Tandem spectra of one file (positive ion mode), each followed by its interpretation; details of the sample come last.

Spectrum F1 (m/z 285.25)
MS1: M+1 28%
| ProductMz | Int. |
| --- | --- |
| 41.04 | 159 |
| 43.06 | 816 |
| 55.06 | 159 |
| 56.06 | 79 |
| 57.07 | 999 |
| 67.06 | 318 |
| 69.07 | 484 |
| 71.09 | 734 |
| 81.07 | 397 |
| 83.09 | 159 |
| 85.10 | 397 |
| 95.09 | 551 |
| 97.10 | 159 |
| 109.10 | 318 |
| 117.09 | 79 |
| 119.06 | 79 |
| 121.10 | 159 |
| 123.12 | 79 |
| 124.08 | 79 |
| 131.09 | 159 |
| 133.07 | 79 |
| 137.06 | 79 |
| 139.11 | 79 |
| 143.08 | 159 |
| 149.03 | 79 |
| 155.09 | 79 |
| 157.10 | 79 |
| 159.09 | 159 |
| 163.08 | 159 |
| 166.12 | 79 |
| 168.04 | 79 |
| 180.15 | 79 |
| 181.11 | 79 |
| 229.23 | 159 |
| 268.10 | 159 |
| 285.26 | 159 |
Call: Best ion formula, uncertain: C16H33N2O2+. Elutes at 40 s.

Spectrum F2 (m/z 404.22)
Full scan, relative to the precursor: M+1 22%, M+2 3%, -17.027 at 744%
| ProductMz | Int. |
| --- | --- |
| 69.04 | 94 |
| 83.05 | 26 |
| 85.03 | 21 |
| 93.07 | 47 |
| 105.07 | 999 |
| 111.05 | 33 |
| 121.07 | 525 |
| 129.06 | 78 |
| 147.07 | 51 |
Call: Best ion formula, uncertain: C19H34NO8+. This spectrum alone may not be enough to confirm it. Elutes at 36 s.

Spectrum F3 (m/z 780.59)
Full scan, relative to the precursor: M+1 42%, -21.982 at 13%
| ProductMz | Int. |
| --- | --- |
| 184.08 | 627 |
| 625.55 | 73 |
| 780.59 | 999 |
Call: Best ion formula, uncertain: C43H84NNaO7P+. This ion alone may not settle the call. Elutes at 47 s.

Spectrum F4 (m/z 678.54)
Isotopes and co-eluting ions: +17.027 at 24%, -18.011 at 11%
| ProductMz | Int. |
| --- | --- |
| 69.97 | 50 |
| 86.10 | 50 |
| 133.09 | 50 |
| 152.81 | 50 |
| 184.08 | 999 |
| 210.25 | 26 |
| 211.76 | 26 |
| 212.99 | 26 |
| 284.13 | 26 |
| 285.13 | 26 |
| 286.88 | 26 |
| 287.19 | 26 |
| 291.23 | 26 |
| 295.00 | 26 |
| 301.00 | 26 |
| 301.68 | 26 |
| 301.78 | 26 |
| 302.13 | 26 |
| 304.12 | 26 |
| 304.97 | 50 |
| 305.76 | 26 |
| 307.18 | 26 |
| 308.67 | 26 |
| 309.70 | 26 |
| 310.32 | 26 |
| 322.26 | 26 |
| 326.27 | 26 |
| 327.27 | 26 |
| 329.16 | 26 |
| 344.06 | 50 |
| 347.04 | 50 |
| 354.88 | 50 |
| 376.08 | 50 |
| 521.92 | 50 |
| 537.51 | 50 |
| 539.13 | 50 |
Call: Best ion formula, uncertain: C37H77NO7P+. This scan alone may not settle the call. Elutes at 73 s.

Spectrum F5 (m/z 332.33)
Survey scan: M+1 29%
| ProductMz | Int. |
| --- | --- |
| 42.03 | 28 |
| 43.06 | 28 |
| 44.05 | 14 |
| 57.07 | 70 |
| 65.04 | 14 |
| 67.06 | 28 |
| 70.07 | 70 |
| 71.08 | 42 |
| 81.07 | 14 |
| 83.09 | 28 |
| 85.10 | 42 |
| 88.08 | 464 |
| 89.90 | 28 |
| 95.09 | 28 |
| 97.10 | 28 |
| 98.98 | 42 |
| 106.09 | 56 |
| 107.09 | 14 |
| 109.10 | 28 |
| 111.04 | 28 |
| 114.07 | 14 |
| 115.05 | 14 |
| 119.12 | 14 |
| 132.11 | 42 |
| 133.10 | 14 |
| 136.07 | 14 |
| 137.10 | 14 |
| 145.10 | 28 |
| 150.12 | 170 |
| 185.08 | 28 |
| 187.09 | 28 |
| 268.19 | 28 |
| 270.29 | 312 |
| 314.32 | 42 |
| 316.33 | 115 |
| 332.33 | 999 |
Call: Best ion formula, uncertain: C23H42N+. This spectrum alone may not be enough to confirm it. Elutes at 42 s.

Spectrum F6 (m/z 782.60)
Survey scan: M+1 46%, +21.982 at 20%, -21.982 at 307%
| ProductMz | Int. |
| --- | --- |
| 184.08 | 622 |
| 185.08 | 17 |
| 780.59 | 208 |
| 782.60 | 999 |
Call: Best ion formula, uncertain: C45H85NO7P+. This scan alone may not settle the call. Elutes at 52 s.

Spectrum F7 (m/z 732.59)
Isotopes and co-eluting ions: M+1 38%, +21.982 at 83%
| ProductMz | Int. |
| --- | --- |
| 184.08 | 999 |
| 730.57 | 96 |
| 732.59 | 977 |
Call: Best ion formula, uncertain: C41H83NO7P+. This spectrum alone may not be enough to confirm it. Elutes at 49 s.

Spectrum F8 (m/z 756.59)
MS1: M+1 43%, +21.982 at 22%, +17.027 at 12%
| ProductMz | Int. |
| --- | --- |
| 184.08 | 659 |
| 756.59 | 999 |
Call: The ion is C43H83NO7P+. This scan alone may not settle the call. Elutes at 53 s.

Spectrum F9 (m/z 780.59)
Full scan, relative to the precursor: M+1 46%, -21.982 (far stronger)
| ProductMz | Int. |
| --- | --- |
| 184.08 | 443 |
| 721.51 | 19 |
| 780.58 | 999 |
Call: Best ion formula, uncertain: C43H84NNaO7P+. This ion alone may not settle the call. Elutes at 52 s.

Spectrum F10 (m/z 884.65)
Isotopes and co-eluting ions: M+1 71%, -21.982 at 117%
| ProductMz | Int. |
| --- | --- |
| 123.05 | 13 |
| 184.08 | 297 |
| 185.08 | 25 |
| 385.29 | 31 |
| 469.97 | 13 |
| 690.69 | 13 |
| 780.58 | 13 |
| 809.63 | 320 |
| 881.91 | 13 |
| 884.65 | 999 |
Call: Best ion formula, uncertain: C51H92NNaO7P+. This ion alone may not settle the call. Elutes at 53 s.

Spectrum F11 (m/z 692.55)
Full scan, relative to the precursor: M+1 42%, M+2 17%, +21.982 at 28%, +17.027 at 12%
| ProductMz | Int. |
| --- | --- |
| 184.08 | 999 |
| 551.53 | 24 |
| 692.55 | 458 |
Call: Best ion formula, uncertain: C38H79NO7P+. Elutes at 73 s.

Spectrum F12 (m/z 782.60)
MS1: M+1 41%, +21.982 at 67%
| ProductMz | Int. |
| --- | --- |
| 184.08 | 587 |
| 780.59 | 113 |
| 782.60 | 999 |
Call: Best ion formula, uncertain: C45H85NO7P+. This scan alone may not settle the call. Elutes at 47 s.

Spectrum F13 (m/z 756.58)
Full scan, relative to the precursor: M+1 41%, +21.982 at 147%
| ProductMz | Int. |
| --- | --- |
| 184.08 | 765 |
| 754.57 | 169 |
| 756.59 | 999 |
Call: The ion is C43H83NO7P+. This scan alone may not settle the call. Elutes at 49 s.

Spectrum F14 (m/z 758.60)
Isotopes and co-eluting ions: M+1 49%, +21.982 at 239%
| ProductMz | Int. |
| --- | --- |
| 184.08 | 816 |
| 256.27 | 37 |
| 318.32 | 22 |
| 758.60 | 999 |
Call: Best ion formula, uncertain: C43H85NO7P+. This scan alone may not settle the call. Elutes at 48 s.

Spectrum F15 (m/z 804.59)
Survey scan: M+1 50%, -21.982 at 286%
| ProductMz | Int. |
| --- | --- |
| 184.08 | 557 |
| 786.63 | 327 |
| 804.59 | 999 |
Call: Best ion formula, uncertain: C45H84NNaO7P+. This ion alone may not settle the call. Elutes at 48 s.

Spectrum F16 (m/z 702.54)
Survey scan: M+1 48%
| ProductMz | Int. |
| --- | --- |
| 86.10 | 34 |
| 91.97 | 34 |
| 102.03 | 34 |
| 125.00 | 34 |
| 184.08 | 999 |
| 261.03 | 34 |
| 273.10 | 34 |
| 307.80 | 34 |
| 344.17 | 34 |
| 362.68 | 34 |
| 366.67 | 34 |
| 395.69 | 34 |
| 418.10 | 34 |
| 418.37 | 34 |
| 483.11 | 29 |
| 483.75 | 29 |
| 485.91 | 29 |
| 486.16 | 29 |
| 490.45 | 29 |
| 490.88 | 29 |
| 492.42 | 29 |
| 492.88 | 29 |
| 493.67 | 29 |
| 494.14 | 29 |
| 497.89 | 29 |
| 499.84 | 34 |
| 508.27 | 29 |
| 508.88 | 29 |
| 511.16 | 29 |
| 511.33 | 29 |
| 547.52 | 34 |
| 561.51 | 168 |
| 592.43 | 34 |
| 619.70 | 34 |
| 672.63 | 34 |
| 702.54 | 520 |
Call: Best ion formula, uncertain: C39H77NO7P+. This spectrum alone may not be enough to confirm it. Elutes at 63 s.

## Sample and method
Source: Homo sapiens
Instrument: ABI Sciex 6600 TripleTOF
Genotype: YEATS7 knockdown
Material: breast cancer cells
Strain: MCF-7
This injection: sample source: MCF-7 cell; chromatography: Reversed phase; ACQUITY UPLC BEH Amide (100 x 2.1mm,1.7um)
Data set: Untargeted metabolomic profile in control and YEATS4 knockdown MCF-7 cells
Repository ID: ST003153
